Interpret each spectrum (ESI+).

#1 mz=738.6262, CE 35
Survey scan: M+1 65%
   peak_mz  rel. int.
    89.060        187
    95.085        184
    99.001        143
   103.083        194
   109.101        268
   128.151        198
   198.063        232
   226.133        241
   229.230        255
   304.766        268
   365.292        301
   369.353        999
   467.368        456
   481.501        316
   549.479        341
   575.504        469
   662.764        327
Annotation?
Ion formula probably C44H84NO7+. A better scan would help confirm this. It comes off at 8.2 min.

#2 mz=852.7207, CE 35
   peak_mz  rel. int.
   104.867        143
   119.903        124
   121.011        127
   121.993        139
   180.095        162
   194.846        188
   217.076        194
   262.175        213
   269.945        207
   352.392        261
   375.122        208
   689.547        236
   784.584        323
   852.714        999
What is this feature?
Ion formula probably C51H96NO8+. The selected precursor is its M+2 isotope peak. It comes off at 8.2 min.

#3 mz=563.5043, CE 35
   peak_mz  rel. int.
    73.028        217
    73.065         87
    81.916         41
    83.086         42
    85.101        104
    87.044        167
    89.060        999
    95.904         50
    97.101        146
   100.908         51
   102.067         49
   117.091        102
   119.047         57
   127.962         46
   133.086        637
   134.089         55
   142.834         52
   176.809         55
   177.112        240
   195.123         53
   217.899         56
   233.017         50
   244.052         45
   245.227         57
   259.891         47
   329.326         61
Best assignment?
Ion formula probably C36H67O4+. It comes off at 8.3 min.
Annotated peaks: 73.028 = C3H5O2+; 73.065 = C4H9O+; 83.086 = C6H11+; 85.101 = C6H13+; 87.044 = C4H7O2+; 97.101 = C7H13+; 117.091 = C6H13O2+; 245.227 = C18H29+

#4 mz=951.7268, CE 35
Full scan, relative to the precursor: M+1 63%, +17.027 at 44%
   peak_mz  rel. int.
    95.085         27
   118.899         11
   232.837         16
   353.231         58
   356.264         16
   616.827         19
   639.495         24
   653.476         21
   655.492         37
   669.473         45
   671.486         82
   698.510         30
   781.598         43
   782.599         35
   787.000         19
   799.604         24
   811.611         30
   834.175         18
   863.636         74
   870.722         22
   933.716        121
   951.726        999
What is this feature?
Ion formula probably C57H100NaO9+. It comes off at 8.3 min.
Annotated peaks: 95.085 = C7H11+; 639.495 = C39H68NaO5+; 799.604 = C47H84NaO8+; 811.611 = C50H83O8+; 863.636 = C52H88NaO8+ (C5H12O lost); 933.716 = C57H98NaO8+ (H2O lost); 951.726 = precursor

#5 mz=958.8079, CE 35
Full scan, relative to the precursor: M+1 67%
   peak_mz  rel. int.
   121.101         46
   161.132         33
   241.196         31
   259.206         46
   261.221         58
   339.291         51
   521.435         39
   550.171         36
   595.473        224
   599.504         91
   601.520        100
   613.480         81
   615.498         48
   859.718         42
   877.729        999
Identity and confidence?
Ion formula probably C59H108NO8+. It comes off at 8.3 min.
Annotated peaks: 121.101 = C9H13+; 259.206 = C18H27O+; 261.221 = C18H29O+; 339.291 = C21H39O3+; 599.504 = C39H67O4+; 601.520 = C39H69O4+; 615.498 = C39H67O5+; 859.718 = C57H95O5+ (C2H13NO3 lost); 877.729 = C57H97O6+ (C2H11NO2 lost)

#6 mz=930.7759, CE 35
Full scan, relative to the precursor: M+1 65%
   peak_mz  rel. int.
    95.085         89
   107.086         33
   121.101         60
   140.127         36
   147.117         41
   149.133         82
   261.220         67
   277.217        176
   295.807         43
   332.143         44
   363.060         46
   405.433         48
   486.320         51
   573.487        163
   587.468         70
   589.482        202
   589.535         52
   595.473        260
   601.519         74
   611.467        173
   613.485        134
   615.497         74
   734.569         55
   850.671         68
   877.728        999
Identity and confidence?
Ion formula probably C57H104NO8+. It comes off at 8.3 min.
Annotated peaks: 95.085 = C7H11+; 121.101 = C9H13+; 147.117 = C11H15+; 149.133 = C11H17+; 277.217 = C18H29O2+; 486.320 = C29H44NO5+; 573.487 = C37H65O4+; 587.468 = C37H63O5+; 589.482 = C37H65O5+; 601.519 = C39H69O4+; 613.485 = C39H65O5+; 615.497 = C39H67O5+; 877.728 = C57H97O6+ (2 H2O + NH3 lost)

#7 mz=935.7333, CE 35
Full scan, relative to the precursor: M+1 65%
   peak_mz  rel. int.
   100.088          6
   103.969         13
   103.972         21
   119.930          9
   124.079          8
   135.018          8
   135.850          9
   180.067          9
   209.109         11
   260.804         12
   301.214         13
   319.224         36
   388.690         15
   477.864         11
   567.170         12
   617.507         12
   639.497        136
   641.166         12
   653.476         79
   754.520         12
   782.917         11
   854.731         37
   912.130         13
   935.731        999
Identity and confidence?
Ion formula probably C57H100NaO8+. It comes off at 8.3 min.
Annotated peaks: 301.214 = C18H30NaO2+; 319.224 = C18H32NaO3+; 935.731 = precursor

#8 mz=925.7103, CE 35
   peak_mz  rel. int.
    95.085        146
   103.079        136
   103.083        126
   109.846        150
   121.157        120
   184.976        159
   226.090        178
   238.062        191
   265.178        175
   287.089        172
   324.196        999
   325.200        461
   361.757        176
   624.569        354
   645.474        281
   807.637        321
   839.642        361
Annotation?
Ion formula probably C55H98NaO9+. This ion alone may not settle the call. The spectrum may be mixed. It comes off at 8.3 min.

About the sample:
Sample origin: Homo sapiens
Instrument: Obitrap ID-X Tribrid
Study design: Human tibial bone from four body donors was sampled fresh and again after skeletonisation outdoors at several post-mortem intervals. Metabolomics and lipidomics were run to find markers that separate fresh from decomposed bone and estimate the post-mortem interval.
This injection: method: reversed-phase C18, positive ESI, lipidomics; decomposition stage: Fresh; time: 2-10 days (fresh, pre-placement); clinical group: deceased body donor; material: tibial bone
Study: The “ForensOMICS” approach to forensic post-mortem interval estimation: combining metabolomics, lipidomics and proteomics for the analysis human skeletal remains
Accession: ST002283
